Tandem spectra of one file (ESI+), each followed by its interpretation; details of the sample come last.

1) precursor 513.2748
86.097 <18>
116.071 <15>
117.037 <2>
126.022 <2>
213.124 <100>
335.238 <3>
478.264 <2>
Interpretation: Small ions: 116.071 C5H10NO2+, 86.097 C5H12N+. Often a marker: 86.097 (leucine or isoleucine immonium); isomers are possible. Candidate ion formulas, none certain: C24H41N4O6S+ 0.10. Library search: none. tR 159 s.

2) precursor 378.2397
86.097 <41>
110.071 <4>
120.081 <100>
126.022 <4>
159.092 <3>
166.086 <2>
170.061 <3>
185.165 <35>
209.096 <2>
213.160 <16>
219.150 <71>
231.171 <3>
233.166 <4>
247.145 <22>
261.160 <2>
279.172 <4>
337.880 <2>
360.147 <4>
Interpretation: Tentatively Ile-Val-Phe, CCC(C)C(N)C(=O)NC(C(=O)NC(Cc1ccccc1)C(=O)O)C(C)C or a related isomer (C20H31N3O4, [M+H]+). Likely class: Polypeptides. tR 144 s.
Candidates for C20H31N3O4 [M+H]+, with the chance of each: Ile-Val-Phe, CCC(C)C(N)C(=O)NC(C(=O)NC(Cc1ccccc1)C(=O)O)C(C)C (12%); Leu-Val-Phe, CC(C)CC(N)C(=O)NC(C(=O)NC(Cc1ccccc1)C(=O)O)C(C)C (10%); Val-Leu-Phe, CC(C)CC(NC(=O)C(N)C(C)C)C(=O)NC(Cc1ccccc1)C(=O)O (7%); Val-Ile-Phe, CCC(C)C(NC(=O)C(N)C(C)C)C(=O)NC(Cc1ccccc1)C(=O)O (6%); something else (65%)
Annotated peaks: m/z 86.097 C5H12N+; m/z 120.081 C8H10N+; m/z 185.165 C10H21N2O+; m/z 213.160 C11H21N2O2+; m/z 219.150 C13H19N2O+; m/z 233.166 C14H21N2O+; m/z 247.145 C14H19N2O2+; m/z 279.172 C15H23N2O3+

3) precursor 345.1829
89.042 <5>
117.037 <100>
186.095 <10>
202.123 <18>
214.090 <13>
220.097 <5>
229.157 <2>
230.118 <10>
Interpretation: Ion formula probably C19H25N2O4+. This ion alone may not settle the call. Some main peaks are unassigned, so the spectrum may be mixed. tR 181 s.

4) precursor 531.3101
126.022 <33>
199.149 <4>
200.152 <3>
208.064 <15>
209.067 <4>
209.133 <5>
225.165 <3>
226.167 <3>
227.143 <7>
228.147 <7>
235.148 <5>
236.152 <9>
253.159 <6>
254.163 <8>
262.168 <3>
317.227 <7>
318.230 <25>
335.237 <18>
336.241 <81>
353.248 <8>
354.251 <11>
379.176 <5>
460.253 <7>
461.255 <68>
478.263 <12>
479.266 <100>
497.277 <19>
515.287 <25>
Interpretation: Ion C26H47N2O7S+, likely [M+NH4]+ of C26H43NO7S; structure open. Likely class: Steroids and steroid derivatives. tR 160 s.
Candidates for C26H43NO7S [M+NH4]+, with the chance of each: 7-oxo-taurodeoxycholate, CC(CCC(=O)NCCS(=O)(=O)O)C1CCC2C3C(=O)CC4CC(O)CCC4(C)C3CC(O)C12C (33%); something else (67%)
Annotated peaks: m/z 126.022 C2H8NO3S+; m/z 208.064 C7H14NO4S+; m/z 209.133 C16H17+; m/z 227.143 C16H19O+; m/z 318.230 C19H30N2O2+•; m/z 336.241 C19H32N2O3+•; m/z 354.251 C19H34N2O4+•; m/z 460.253 C26H38NO4S+; m/z 461.255 C23H41O7S+; m/z 478.263 C26H40NO5S+

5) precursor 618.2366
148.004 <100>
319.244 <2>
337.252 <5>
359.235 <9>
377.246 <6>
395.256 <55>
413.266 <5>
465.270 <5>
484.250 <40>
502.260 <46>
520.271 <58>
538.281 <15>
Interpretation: Tentatively 3-Sulfocholyltaurine, CC(CCC(=O)NCCS(=O)(=O)O)C1CCC2C3C(O)CC4CC(OS(=O)(=O)O)CCC4(C)C3CC(O)C12C or a related isomer (C26H45NO10S2, [M+Na]+). Likely class: Steroids and steroid derivatives. tR 163 s.
Candidates for C26H45NO10S2 [M+Na]+, with the chance of each: 3-Sulfocholyltaurine, CC(CCC(=O)NCCS(=O)(=O)O)C1CCC2C3C(O)CC4CC(OS(=O)(=O)O)CCC4(C)C3CC(O)C12C (14%); CC(CCC(=O)NCCS(=O)(=O)O)C1CCC2C3C(OS(=O)(=O)O)CC4CC(O)CCC4(C)C3CC(O)C12C (9%); CC(CCC(=O)NCCS(=O)(=O)O)C1CCC2C3C(OS(=O)(=O)O)C(O)C4CC(O)CCC4(C)C3CCC12C (7%); something else (70%)
Annotated peaks: m/z 413.266 C24H38NaO4+; m/z 484.250 C25H40O7S+•; m/z 502.260 C25H42O8S+•; m/z 520.271 C26H43NNaO6S+; m/z 538.281 C26H45NNaO7S+

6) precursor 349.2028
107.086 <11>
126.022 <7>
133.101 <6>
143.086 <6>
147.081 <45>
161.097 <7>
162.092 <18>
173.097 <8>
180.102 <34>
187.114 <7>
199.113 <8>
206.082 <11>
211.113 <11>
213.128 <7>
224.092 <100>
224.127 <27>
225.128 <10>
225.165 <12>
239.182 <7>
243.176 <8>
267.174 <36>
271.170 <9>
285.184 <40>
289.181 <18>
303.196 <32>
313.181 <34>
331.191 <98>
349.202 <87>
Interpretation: Ion C20H29O5+, likely [M+H]+ of C20H28O5; structure open. tR 170 s.
Annotated peaks: m/z 107.086 C8H11+; m/z 133.101 C10H13+; m/z 143.086 C11H11+; m/z 147.081 C10H11O+; m/z 161.097 C11H13O+; m/z 173.097 C12H13O+; m/z 199.113 C14H15O+; m/z 213.128 C15H17O+; m/z 225.165 C17H21+; m/z 243.176 C17H23O+; m/z 267.174 C19H23O+; m/z 271.170 C18H23O2+; m/z 285.184 C19H25O2+; m/z 289.181 C18H25O3+; m/z 303.196 C19H27O3+; m/z 313.181 C20H25O3+; m/z 331.191 C20H27O4+; m/z 349.202 C20H29O5+ precursor

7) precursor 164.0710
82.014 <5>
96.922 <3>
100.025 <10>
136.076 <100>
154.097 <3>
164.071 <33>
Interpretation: Ion C9H10NO2+, likely [M+H]+ of C9H9NO2; structure open. tR 137 s.
Candidates for C9H9NO2 [M+H]+, with the chance of each: 5-hydroxy-2,3-dihydroindole-1-carbaldehyde, O=CN1CCc2cc(O)ccc21 (11%); 6-methyl-4H-1,2-benzoxazin-3-one, Cc1ccc2c(c1)CC(=O)NO2 (5%); 3,4-dihydro-2H-pyrano[3,2-c]pyridine-8-carbaldehyde, O=Cc1cncc2c1OCCC2 (3%); something else (81%)
Annotated peaks: m/z 136.076 C8H10NO+; m/z 164.071 C9H10NO2+ precursor

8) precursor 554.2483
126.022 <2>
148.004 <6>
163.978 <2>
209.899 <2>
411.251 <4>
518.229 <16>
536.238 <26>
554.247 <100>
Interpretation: Losses from the precursor: H2O to 536.238, 2 H2O to 518.229. No formula scored well. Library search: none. tR 175 s.

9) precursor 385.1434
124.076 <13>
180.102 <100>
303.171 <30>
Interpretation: Candidate ion formulas, none certain: C17H25N2O6S+ 0.76. Top candidate: [M+H]+ of C17H24N2O6S. If C17H25N2O6S+: assigned ions: 303.171 C17H23N2O3+, 180.102 C10H14NO2+, 124.076 C7H10NO+. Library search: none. tR 148 s.

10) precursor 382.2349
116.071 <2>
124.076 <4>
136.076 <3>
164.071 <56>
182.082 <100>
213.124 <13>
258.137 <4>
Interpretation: Ion formula probably C19H32N3O5+. This ion alone may not settle the call. tR 148 s.
Annotated peaks: m/z 164.071 C9H10NO2+; m/z 182.082 C9H12NO3+; m/z 213.124 C10H17N2O3+

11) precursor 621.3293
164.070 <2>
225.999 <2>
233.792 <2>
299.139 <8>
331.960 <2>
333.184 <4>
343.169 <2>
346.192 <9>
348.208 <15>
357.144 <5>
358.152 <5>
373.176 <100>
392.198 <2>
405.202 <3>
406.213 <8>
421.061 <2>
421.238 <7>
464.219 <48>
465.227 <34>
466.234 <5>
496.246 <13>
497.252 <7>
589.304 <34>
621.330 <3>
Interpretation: Ion formula probably C34H45N4O7+. tR 172 s.
Annotated peaks: m/z 299.139 C17H19N2O3+; m/z 346.192 C22H24N3O+; m/z 348.208 C22H26N3O+; m/z 357.144 C19H21N2O5+; m/z 373.176 C20H25N2O5+; m/z 406.213 C24H28N3O3+; m/z 421.238 C27H33O4+; m/z 464.219 C26H30N3O5+; m/z 466.234 C26H32N3O5+; m/z 496.246 C27H34N3O6+; m/z 589.304 C33H41N4O6+; m/z 621.330 C34H45N4O7+ precursor

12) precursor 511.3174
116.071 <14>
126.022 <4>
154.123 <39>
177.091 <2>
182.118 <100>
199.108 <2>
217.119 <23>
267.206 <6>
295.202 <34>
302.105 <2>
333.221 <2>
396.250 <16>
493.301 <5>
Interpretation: Small ions: 154.123 C9H16NO+, 116.071 C5H10NO2+. Candidate ion formulas, none certain: C30H43N2O5+ 0.29. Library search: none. tR 174 s.

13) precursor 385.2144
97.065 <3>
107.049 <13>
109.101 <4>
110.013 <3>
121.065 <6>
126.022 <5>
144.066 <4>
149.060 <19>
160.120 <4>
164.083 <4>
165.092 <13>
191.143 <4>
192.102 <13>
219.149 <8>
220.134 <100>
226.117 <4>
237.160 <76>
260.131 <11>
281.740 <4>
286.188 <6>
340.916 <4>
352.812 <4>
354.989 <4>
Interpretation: Ion formula probably C22H29N2O4+. tR 162 s.
Annotated peaks: m/z 107.049 C7H7O+; m/z 109.101 C8H13+; m/z 121.065 C8H9O+; m/z 149.060 C9H9O2+; m/z 165.092 C10H13O2+; m/z 191.143 C13H19O+; m/z 192.102 C11H14NO2+; m/z 219.149 C13H19N2O+; m/z 220.134 C13H18NO2+; m/z 237.160 C13H21N2O2+

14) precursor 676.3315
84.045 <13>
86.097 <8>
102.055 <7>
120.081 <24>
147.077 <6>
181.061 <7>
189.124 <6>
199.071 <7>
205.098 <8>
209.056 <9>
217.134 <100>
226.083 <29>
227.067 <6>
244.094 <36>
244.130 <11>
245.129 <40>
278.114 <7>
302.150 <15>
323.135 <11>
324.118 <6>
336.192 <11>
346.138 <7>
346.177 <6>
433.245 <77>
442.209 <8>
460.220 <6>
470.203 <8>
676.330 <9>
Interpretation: Small ions: 147.077 C5H11N2O3+, 120.081 C8H10N+, 102.055 C4H8NO2+, 86.097 C5H12N+, 84.045 C4H6NO+. Often a marker: 120.081 (phenylalanine immonium); isomers are possible. No formula scored well. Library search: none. tR 144 s.

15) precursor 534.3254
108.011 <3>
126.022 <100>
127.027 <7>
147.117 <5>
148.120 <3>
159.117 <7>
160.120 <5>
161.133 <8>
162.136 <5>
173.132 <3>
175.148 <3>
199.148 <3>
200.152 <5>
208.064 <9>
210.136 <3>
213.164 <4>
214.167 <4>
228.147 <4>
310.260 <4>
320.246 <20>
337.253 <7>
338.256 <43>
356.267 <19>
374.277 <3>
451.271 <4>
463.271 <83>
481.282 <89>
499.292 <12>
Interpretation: Small ions: 161.133 C12H17+, 159.117 C12H15+, 147.117 C11H15+. No formula scored well. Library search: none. tR 171 s.

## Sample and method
Species: Mus musculus
MS platform: Q Exactive
Study design: Fecal metabolomics of mice in four groups combining bile salt hydrolase status (BSH+ or BSH-) with air or intermittent hypoxia exposure. The study asks how hypoxia and bile salt hydrolase activity change the fecal bile acid and metabolite profile.
Material: feces
Data set: IHCair BSH mouse fecal QE
MassIVE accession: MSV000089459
